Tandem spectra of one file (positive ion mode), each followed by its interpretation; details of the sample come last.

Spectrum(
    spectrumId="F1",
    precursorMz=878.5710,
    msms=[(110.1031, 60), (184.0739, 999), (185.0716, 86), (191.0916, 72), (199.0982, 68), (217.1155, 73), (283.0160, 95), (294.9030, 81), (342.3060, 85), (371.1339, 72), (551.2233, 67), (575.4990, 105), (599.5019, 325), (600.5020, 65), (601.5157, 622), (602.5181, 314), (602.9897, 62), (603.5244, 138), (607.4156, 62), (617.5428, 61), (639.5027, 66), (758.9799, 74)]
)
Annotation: Best ion formula, uncertain: C45H85NO13P+. Class: Glycerophospholipids. This ion alone may not settle the call. (p = 0.79). RT 799 s.
Peaks: 191.0916 C8H15O5+; 283.0160 C15H8O4P+; 371.1339 C17H23O9+; 551.2233 C24H40O12P+; 599.5019 C39H67O4+; 601.5157 C39H69O4+; 639.5027 C34H71O10+

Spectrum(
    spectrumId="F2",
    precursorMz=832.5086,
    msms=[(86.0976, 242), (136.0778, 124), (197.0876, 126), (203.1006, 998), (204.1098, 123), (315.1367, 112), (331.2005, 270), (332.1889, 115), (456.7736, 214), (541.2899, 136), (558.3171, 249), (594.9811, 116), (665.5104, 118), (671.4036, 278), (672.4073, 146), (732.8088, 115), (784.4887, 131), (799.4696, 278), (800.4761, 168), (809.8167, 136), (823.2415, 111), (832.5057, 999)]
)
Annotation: Best ion formula, uncertain: C46H75NO10P+. This scan alone may not settle the call. RT 808 s.

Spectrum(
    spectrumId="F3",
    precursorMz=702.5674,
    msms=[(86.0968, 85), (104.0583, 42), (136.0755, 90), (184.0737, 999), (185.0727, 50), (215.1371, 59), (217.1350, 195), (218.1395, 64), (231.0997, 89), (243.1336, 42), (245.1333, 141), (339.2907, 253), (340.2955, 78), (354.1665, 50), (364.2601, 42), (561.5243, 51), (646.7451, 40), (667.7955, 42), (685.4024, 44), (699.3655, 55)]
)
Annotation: Fragments with one fitting formula: 136.0755 C8H10NO+, 86.0968 C5H12N+. No formula scored well. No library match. RT 811 s.

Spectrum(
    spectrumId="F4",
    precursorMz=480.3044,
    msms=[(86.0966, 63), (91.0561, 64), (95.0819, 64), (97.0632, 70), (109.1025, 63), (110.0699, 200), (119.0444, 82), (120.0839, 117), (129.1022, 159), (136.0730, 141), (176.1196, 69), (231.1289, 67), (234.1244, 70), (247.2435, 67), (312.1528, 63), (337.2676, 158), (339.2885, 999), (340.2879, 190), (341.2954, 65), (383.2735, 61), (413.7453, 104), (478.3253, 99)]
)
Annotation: Fragments with one fitting formula: 129.1022 C6H13N2O+, 86.0966 C5H12N+. No formula scored well. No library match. RT 813 s.

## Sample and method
Organism or sample type: Homo sapiens
Acquired on: maXis
Study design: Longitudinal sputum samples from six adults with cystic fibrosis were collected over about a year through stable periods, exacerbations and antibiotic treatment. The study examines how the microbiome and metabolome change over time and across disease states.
Sample: method: Bruker maXis Impact II, C18 reversed-phase LC-MS/MS; clinical group: cystic fibrosis; extract: ethyl acetate and methanol; material: sputum
Study: Longitudinal CF Sputum Samples
